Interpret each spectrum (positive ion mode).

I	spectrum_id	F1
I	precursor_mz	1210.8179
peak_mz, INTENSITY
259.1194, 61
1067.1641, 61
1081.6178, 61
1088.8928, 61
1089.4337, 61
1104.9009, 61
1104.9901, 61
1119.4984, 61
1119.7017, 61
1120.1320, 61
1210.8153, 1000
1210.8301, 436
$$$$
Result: Ion formula probably C61H109N11NaO12+. It comes off at 7.0 min.

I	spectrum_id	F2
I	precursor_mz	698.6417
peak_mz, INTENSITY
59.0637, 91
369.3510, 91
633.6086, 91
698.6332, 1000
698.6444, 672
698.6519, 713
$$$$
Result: Ion formula probably C46H84NO3+. Confidence 0.47. It comes off at 14.9 min.
Peaks:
  369.3510 C27H45+
  698.6444 C46H84NO3+ precursor
  698.6519 C46H84NO3+ precursor

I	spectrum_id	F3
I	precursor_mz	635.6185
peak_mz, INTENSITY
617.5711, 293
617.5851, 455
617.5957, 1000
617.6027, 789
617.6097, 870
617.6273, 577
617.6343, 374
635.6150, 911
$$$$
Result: Reads as inorganic or metal-containing ion. Confidence 0.65. It comes off at 14.4 min.

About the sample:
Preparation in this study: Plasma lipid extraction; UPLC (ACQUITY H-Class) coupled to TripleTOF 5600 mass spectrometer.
Run type: pooled QC
Title: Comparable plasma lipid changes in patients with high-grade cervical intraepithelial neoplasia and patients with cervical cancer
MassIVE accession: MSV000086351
